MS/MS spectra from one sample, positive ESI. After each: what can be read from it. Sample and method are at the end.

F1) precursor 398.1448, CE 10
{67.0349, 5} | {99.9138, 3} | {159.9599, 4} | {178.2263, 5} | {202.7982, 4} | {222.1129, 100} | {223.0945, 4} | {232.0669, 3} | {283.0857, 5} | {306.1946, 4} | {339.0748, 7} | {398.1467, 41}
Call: Likely formula C18H23NO9 ([M+H]+, ion C18H24NO9+). Class: Organooxygen compounds. A better scan would help confirm this.
Annotated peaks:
- m/z 222.1129 C12H16NO3+
- m/z 398.1467 precursor
Possible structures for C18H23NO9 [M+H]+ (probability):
- CCN(CC)C(=O)c1cccc(C(=O)OC2OC(C(=O)O)C(O)C(O)C2O)c1 (in silico) (11%)
- other (89%)

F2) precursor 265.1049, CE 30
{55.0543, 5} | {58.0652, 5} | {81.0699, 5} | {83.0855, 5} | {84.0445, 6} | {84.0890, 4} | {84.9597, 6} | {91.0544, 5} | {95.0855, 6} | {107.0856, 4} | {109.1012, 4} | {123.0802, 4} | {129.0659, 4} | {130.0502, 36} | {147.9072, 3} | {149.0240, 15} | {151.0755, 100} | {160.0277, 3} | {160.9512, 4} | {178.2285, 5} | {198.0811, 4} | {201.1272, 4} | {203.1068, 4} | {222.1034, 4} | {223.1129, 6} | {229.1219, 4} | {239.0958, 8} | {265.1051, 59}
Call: Fragments with one fitting formula: 151.0755 C9H11O2+, 130.0502 C5H8NO3+, 95.0855 C7H11+, 84.0445 C4H6NO+, 58.0652 C3H8N+.

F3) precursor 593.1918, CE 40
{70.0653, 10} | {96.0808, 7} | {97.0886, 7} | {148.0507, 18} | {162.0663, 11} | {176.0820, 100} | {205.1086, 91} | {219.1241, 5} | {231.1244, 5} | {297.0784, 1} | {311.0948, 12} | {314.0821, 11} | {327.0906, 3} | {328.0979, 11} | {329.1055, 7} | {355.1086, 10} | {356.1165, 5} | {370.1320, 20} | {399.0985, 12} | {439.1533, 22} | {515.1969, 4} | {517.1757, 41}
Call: Fragments with one fitting formula: 96.0808 C6H10N+, 70.0653 C4H8N+. Ranked ion formulas (unconfirmed): C26H33N4O10S+, score 0.11.

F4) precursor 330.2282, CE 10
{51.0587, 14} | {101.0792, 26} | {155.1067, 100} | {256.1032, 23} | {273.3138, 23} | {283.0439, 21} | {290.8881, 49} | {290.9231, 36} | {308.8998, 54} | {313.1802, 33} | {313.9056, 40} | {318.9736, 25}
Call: Ion formula probably C17H32NO5+. Much of the strong signal is not assigned to this ion.

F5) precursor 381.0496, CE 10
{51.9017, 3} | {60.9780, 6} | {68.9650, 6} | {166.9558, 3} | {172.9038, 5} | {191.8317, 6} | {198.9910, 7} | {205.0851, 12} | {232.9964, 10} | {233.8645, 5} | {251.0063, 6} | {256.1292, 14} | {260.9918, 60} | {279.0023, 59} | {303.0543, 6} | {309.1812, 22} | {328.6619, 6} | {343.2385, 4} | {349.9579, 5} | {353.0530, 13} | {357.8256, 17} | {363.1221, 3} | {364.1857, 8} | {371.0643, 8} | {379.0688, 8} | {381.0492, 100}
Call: Reads as inorganic or metal-containing ion. A better scan would help confirm this.

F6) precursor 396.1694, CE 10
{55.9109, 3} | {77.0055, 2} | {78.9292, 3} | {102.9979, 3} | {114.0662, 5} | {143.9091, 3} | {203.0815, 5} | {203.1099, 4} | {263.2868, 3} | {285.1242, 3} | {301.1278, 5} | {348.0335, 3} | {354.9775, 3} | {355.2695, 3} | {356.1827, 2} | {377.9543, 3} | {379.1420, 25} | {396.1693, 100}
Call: Mass differences fit NH3 to 379.1420. Fragments with one fitting formula: 114.0662 C4H8N3O+. Ranked ion formulas (unconfirmed): C16H30NO8S+, score 0.38.

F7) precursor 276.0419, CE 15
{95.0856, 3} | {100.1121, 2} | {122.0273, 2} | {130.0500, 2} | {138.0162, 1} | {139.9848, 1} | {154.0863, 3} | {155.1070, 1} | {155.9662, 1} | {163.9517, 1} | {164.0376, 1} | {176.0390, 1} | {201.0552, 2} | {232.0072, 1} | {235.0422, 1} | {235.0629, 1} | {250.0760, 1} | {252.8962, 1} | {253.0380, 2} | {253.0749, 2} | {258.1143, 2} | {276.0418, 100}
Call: Not annotated.

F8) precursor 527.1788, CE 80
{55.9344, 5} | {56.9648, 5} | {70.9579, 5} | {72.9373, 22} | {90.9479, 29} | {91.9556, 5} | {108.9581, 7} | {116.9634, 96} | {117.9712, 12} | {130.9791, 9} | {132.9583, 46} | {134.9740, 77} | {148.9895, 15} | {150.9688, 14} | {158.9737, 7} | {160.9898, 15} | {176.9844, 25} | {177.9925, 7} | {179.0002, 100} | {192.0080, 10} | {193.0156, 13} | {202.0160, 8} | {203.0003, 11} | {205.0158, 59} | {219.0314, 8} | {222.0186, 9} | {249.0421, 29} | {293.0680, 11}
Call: Ranked ion formulas (unconfirmed): C19H38NaO11P2+, score 0.11.

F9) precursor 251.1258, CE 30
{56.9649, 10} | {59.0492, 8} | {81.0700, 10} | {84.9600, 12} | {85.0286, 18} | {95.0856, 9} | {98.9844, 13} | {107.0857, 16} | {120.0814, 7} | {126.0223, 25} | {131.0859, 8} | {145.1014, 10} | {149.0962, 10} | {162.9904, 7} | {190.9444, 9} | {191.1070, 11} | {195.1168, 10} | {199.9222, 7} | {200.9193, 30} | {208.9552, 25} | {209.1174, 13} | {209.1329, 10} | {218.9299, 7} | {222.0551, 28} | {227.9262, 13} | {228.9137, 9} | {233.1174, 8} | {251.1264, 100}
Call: Fragments with one fitting formula: 120.0814 C8H10N+, 107.0857 C8H11+, 95.0856 C7H11+, 85.0286 C4H5O2+, 81.0700 C6H9+, 59.0492 C3H7O+. Often a marker: 120.0814 (phenylalanine immonium); isomers are possible.

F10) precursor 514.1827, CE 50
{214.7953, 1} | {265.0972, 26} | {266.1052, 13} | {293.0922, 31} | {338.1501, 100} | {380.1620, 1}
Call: Ion formula probably C25H28N3O9+.
Annotated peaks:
- m/z 265.0972 C16H13N2O2+
- m/z 266.1052 C16H14N2O2+•
- m/z 293.0922 C17H13N2O3+
- m/z 338.1501 C19H20N3O3+

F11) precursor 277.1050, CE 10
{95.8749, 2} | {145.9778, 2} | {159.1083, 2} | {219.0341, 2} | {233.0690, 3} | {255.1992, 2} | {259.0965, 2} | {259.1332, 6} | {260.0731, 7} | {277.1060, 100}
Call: Composition C10H22KO6+; not identified further. This ion alone may not settle the call.

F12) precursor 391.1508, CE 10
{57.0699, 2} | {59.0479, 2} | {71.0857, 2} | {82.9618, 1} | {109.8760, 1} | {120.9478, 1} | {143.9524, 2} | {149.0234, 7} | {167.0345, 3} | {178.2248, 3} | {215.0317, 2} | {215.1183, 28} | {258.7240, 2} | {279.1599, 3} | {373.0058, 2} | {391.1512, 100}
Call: Mass differences fit C6H8O6 to 215.1183. Ranked ion formulas (unconfirmed): C19H23N2O7+, score 0.54. If right, neutral C19H22N2O7, [M+H]+. If C19H23N2O7+: main product ions: 279.1599 C16H23O4+, 215.1183 C13H15N2O+, 167.0345 C8H7O4+, 149.0234 C8H5O3+, 71.0857 C5H11+, 57.0699 C4H9+.

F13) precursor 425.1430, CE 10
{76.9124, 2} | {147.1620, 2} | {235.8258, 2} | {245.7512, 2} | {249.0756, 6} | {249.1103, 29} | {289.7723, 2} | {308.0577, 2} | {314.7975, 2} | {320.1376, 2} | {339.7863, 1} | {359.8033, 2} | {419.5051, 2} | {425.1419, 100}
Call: Ion formula probably C18H26NaO10+. A better scan would help confirm this.
Annotated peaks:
- m/z 249.0756 C13H13O5+
- m/z 249.1103 C12H18NaO4+
- m/z 425.1419 precursor

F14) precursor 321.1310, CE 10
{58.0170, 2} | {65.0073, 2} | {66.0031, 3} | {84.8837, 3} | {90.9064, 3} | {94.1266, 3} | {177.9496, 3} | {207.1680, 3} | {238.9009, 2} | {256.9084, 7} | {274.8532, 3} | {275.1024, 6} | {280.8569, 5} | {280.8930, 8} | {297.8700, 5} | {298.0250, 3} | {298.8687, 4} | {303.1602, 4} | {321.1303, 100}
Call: Composition C12H26KO7+; not identified further. This ion alone may not settle the call.

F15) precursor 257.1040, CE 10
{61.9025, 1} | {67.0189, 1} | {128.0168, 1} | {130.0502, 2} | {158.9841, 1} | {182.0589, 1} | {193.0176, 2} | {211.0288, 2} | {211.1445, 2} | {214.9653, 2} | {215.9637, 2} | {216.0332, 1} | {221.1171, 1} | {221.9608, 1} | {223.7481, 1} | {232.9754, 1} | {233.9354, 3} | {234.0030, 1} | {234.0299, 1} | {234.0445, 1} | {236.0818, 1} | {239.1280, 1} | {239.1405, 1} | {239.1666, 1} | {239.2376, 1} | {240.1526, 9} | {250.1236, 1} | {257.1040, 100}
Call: Ion formula probably C13H13N4O2+. A better scan would help confirm this.

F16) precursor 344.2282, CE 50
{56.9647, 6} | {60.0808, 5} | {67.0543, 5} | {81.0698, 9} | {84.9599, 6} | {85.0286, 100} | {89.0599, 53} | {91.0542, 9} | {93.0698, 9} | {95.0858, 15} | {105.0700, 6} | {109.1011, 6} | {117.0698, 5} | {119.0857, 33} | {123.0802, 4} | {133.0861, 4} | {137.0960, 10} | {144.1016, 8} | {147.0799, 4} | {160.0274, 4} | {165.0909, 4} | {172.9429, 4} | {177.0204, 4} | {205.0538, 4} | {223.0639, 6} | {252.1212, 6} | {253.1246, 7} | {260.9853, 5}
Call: Tentatively heptaethylene glycol, OCCOCCOCCOCCOCCOCCOCCO (C14H30O8, [M+NH4]+).
Annotated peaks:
- m/z 67.0543 C5H7+
- m/z 81.0698 C6H9+
- m/z 85.0286 C4H5O2+
- m/z 89.0599 C4H9O2+
- m/z 91.0542 C7H7+
- m/z 93.0698 C7H9+
- m/z 95.0858 C7H11+
- m/z 105.0700 C8H9+
- m/z 109.1011 C8H13+
- m/z 117.0698 C9H9+
- m/z 119.0857 C9H11+
- m/z 123.0802 C8H11O+
- m/z 137.0960 C9H13O+
- m/z 165.0909 C10H13O2+
Possible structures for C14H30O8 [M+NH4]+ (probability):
- heptaethylene glycol, OCCOCCOCCOCCOCCOCCOCCO (60%)
- other (40%)

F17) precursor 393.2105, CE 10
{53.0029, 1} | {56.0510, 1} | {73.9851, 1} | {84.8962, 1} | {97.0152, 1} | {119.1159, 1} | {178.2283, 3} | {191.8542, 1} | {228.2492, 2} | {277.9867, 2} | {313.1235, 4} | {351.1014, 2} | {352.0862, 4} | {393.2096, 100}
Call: Composition C16H34NaO9+; not identified further. This ion alone may not settle the call.

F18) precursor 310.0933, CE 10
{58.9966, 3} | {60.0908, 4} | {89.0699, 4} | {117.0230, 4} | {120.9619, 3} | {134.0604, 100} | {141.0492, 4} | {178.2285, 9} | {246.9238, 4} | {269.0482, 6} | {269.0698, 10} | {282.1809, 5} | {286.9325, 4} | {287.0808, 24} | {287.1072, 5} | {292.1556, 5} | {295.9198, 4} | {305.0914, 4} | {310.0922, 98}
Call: Likely formula C14H15NO7 ([M+H]+, ion C14H16NO7+). A better scan would help confirm this.
Annotated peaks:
- m/z 134.0604 C8H8NO+
- m/z 310.0922 precursor
Possible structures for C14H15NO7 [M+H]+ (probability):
- O=C(Oc1c[nH]c2ccccc12)C1OC(O)(CO)C(O)C1O (23%)
- Indoxyl-beta-glucuronide, O=C(O)C1OC(Oc2c[nH]c3ccccc23)C(O)C(O)C1O (11%)
- other (66%)

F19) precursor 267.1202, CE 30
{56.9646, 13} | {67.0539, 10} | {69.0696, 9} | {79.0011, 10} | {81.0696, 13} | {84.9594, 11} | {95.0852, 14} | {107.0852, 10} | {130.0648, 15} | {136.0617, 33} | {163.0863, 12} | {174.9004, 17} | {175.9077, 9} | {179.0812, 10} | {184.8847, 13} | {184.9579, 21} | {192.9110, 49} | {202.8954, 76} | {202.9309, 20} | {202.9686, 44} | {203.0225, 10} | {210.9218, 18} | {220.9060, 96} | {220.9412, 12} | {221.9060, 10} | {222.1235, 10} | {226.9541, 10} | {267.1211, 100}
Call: Ion formula probably C12H20NaO5+. A better scan would help confirm this. Much of the strong signal is not assigned to this ion.

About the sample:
Study organism: Homo sapiens
Project: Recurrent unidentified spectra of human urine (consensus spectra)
